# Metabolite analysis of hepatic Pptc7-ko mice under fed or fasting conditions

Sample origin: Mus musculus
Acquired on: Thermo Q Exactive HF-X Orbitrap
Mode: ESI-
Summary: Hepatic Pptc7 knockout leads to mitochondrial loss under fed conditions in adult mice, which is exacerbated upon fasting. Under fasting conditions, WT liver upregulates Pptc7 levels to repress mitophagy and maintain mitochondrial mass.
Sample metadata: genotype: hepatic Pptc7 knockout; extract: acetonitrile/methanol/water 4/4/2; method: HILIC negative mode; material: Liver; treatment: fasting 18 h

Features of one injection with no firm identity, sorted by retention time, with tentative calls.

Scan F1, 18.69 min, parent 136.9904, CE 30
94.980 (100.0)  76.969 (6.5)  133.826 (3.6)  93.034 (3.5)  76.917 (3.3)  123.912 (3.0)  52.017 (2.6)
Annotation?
Likely inorganic or metal-containing ion. Estimated probability 0.80.

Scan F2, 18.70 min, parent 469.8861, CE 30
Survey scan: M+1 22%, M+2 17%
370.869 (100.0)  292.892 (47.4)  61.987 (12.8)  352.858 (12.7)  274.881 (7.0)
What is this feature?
Likely inorganic or metal-containing ion. Estimated probability 0.80.

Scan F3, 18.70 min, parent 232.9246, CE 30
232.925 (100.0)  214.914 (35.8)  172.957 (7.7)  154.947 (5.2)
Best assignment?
Likely inorganic or metal-containing ion. Estimated probability 0.80.

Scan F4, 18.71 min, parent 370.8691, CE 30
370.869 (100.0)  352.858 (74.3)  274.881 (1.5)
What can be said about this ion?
Likely inorganic or metal-containing ion. Estimated probability 0.80.

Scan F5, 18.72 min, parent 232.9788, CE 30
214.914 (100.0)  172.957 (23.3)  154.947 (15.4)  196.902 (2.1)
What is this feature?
Likely inorganic or metal-containing ion. Estimated probability 0.80. The spectrum may be mixed.

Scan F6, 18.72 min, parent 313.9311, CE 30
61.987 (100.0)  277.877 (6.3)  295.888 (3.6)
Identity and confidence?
Likely inorganic or metal-containing ion. Estimated probability 0.80.

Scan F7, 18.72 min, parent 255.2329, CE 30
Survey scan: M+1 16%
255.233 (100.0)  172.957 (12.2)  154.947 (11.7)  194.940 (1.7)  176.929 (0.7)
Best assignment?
Best ion formula, uncertain: C16H31O2-.

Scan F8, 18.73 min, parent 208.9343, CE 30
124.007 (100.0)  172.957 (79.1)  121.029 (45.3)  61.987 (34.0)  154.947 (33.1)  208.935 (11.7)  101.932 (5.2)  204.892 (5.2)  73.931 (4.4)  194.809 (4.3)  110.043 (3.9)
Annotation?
Likely metal adduct ion. Estimated probability 0.69.

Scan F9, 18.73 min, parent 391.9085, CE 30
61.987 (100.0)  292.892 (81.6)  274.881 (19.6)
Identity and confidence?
Likely inorganic or metal-containing ion. Estimated probability 0.80.

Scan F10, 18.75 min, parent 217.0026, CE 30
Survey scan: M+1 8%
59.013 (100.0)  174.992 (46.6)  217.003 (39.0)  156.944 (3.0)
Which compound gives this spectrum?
Losses from the precursor: C2H2O to 174.992. Formula candidates: C4H11O6P2-, score 0.24. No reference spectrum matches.

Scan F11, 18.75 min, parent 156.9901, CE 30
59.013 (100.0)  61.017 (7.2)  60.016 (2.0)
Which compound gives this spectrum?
Losses from the precursor: H3PO4 to 59.013. No confident formula. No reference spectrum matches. The spectrum may be mixed.

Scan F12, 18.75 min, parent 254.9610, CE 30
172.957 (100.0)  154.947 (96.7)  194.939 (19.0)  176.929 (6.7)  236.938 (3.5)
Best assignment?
Likely inorganic or metal-containing ion. Estimated probability 0.80. The spectrum may be mixed.

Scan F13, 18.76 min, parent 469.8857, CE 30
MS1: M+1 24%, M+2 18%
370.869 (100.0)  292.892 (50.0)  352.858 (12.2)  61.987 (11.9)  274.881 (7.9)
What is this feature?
Likely inorganic or metal-containing ion. Estimated probability 0.80.

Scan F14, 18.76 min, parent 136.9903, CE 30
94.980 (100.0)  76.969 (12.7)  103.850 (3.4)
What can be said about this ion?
Likely inorganic or metal-containing ion. This scan alone may not settle the call. Estimated probability 0.73.

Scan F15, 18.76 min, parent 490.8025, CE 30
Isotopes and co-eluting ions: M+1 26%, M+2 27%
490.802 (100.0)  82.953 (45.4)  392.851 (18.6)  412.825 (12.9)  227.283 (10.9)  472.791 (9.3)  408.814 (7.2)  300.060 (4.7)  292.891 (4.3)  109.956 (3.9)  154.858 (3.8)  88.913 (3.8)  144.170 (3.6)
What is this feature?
Likely inorganic or metal-containing ion. Estimated probability 0.80.
